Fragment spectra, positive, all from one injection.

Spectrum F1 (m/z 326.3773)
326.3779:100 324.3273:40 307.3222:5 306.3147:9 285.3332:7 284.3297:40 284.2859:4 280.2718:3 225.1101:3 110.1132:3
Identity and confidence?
Best ion formula, uncertain: C22H48N+. A better scan would help confirm this. RT 8.3 min.

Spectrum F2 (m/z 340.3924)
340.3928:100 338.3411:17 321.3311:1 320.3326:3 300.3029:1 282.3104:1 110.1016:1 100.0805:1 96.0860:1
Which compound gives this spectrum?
Best ion formula, uncertain: C23H50N+. A better scan would help confirm this. RT 9.1 min.

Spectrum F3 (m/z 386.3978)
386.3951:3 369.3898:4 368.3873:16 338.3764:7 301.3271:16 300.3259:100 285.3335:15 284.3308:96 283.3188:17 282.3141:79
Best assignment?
Best ion formula, uncertain: C24H52NO2+. This ion alone may not settle the call. Confidence 0.67. RT 9.4 min.

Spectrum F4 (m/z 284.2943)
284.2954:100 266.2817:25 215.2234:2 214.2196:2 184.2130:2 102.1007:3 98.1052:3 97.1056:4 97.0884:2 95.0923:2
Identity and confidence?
Composition C18H38NO+; not identified further. RT 8.5 min.

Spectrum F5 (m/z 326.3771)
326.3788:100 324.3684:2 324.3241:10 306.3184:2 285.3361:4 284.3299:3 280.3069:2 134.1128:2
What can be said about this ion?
Best ion formula, uncertain: C22H48N+. RT 8.3 min.

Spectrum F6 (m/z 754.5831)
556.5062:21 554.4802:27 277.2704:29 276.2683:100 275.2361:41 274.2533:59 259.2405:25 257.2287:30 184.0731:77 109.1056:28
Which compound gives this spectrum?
Unassigned. RT 8.5 min.

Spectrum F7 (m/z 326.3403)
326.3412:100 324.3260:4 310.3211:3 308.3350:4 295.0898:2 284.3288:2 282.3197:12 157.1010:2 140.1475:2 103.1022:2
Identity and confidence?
Best ion formula, uncertain: C21H44NO+. RT 9.1 min.

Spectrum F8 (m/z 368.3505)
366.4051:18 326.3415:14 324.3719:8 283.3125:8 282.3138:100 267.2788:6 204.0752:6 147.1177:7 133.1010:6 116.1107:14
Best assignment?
Mass differences fit C2H2O to 326.3415. Peaks explained: 326.3415 C21H44NO+, 147.1177 C11H15+, 133.1010 C10H13+. Best ion formula, uncertain: C23H46NO2+. RT 9.0 min.

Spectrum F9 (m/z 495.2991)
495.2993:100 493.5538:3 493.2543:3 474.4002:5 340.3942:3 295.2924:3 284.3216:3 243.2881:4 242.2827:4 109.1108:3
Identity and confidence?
Best ion formula, uncertain: C33H39N2O2+. A better scan would help confirm this. RT 8.5 min.

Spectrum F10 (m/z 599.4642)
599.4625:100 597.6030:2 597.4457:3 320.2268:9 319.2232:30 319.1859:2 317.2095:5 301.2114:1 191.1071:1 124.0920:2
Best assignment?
Best ion formula, uncertain: C36H64NaO5+. A better scan would help confirm this. RT 8.9 min.

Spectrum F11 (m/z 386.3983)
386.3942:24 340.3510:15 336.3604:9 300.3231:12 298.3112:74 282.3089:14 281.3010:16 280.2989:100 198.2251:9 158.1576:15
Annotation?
Best ion formula, uncertain: C24H52NO2+. Some main peaks are unassigned, so the spectrum may be mixed. RT 9.0 min.

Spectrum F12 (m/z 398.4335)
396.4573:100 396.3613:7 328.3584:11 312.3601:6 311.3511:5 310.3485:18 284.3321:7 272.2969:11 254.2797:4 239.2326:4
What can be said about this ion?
Best ion formula, uncertain: C26H56NO+. RT 9.5 min.

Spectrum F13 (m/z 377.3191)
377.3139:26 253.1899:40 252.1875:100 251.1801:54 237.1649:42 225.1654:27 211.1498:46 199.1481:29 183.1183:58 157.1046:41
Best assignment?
Assigned ions: 251.1801 C19H23+, 237.1649 C18H21+, 225.1654 C17H21+, 211.1498 C16H19+, 199.1481 C15H19+, 183.1183 C14H15+. Best ion formula, uncertain: C28H41+. Confidence 0.73. RT 8.9 min.
Candidates, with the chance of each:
- 8% CC(C)C(C)C=CC(C)C1CC=C2C3=C(CCC21C)C1(C)CCC(O)CC1=CC3 as [M+H-H2O]+
- 7% CC(C)C(C)C=CC(C)C1CCC2C3=CC=C4C=CCCC4(C)C3=CCC21C as [M+H]+
- 85% none of these

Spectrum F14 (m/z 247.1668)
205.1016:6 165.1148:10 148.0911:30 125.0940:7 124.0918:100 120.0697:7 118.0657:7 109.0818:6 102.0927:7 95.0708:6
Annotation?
Best ion formula, uncertain: C12H19N6+. A better scan would help confirm this. Some main peaks are unassigned, so the spectrum may be mixed. RT 8.6 min.

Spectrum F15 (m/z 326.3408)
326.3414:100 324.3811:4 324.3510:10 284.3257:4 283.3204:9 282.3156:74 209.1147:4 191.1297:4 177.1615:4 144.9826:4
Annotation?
Composition C21H44NO+; not identified further. A better scan would help confirm this. Confidence 0.94. RT 9.1 min.

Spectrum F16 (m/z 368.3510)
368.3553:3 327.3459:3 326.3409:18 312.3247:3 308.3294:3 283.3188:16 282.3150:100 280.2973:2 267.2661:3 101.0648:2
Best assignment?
Composition C23H46NO2+; not identified further. A better scan would help confirm this. Confidence 0.91. RT 9.1 min.

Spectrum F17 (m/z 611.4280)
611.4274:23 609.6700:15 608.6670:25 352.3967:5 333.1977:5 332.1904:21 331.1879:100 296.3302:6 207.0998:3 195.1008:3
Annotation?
Best ion formula, uncertain: C36H60NaO6+. Confidence 0.58. RT 8.6 min.
Candidates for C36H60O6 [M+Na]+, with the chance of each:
- 34% CCCCCC=CCC=CCCCCCCCC(=O)OOC(=O)C1(CCCCCCC=CCC=CCCCCC)OO1
- 66% none of these

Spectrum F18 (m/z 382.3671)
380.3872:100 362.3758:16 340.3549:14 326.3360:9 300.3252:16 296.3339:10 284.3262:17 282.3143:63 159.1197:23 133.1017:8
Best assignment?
Fragment formulas: 296.3339 C20H42N+, 133.1017 C10H13+. Composition C24H48NO2+; not identified further. Some main peaks are unassigned, so the spectrum may be mixed. RT 9.4 min.

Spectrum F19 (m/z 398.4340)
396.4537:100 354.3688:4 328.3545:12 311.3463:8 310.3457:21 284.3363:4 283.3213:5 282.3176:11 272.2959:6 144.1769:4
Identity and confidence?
Best ion formula, uncertain: C26H56NO+. A better scan would help confirm this. Some main peaks are unassigned, so the spectrum may be mixed. RT 9.4 min.

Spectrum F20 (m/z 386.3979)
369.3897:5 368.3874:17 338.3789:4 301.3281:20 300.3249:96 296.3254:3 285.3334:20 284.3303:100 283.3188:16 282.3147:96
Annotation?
Best ion formula, uncertain: C24H52NO2+. This ion alone may not settle the call. RT 9.4 min.

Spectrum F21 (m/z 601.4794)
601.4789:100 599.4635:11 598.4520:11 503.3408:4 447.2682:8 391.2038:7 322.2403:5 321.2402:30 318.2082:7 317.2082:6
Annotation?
Best ion formula, uncertain: C36H66NaO5+. RT 9.1 min.

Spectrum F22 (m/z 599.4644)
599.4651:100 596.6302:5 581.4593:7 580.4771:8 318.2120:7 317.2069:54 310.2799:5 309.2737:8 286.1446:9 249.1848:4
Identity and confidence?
Mass differences fit H2O to 581.4593. RT 9.4 min.

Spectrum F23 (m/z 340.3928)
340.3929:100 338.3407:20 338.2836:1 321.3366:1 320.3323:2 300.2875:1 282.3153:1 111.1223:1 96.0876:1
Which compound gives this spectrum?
Best ion formula, uncertain: C23H50N+. A better scan would help confirm this. RT 9.1 min.

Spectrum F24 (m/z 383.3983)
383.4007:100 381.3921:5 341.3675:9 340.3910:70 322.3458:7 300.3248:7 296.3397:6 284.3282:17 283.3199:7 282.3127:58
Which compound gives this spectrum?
Best ion formula, uncertain: C24H51N2O+. A better scan would help confirm this. RT 9.5 min.

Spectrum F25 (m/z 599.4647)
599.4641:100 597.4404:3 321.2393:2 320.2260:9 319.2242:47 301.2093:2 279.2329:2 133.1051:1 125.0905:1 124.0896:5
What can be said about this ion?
Peaks explained: 321.2393 C18H34NaO3+, 319.2242 C18H32NaO3+. Likely formula C36H64O5 ([M+Na]+, ion C36H64NaO5+). Confidence 0.74. RT 8.9 min.

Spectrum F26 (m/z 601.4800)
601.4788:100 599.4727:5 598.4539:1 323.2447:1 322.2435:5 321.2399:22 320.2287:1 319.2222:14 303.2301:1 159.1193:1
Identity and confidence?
Best ion formula, uncertain: C36H66NaO5+. A better scan would help confirm this. RT 9.1 min.

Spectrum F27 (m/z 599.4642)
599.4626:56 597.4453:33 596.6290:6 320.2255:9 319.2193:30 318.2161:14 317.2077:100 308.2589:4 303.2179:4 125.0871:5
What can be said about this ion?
Best ion formula, uncertain: C36H64NaO5+. A better scan would help confirm this. RT 9.0 min.

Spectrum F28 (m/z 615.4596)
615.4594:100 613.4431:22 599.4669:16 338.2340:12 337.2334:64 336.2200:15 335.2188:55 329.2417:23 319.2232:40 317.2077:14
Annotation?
Best ion formula, uncertain: C36H64NaO6+. The call may need more than this one scan. RT 8.2 min.

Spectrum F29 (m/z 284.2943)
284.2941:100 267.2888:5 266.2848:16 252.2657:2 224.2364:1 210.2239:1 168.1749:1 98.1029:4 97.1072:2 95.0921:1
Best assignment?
Mass differences fit H2O to 266.2848. Likely formula C18H37NO ([M+H]+, ion C18H38NO+). A better scan would help confirm this. Confidence 0.76. RT 8.4 min.

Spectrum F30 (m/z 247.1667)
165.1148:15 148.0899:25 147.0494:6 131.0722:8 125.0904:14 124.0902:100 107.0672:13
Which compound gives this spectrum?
Best ion formula, uncertain: C12H19N6+. The call may need more than this one scan. Some main peaks are unassigned, so the spectrum may be mixed. RT 8.7 min.

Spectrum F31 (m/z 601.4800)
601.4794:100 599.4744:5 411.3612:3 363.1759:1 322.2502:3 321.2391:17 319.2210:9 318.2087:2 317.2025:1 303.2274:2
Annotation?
Best ion formula, uncertain: C36H66NaO5+. A better scan would help confirm this. RT 9.1 min.

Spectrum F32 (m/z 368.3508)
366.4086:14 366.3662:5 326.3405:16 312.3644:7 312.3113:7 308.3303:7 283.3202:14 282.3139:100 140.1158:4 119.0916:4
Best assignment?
Composition C23H46NO2+; not identified further. RT 9.0 min.

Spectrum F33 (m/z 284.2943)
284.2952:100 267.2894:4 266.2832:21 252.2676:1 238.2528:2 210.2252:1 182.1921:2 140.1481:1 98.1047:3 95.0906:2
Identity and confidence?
Mass differences fit C2H6O to 238.2528. Composition C18H38NO+; not identified further. A better scan would help confirm this. RT 8.5 min.

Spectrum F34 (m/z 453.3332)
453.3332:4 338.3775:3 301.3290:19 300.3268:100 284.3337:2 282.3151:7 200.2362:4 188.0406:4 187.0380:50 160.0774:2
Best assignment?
Best ion formula, uncertain: C28H46NaO3+. This ion alone may not settle the call. RT 9.2 min.

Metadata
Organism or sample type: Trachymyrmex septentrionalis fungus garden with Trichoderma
Acquired on: impact
Sample: extract: dichloromethane-methanol 2:1; treatment: Trichoderma sp. JKS1884; material: fungus garden
Study: Trachymyrmex septentrionalis fungus garden colonized with Trichoderma sp JKS1879 JKS1921 and JKS1884
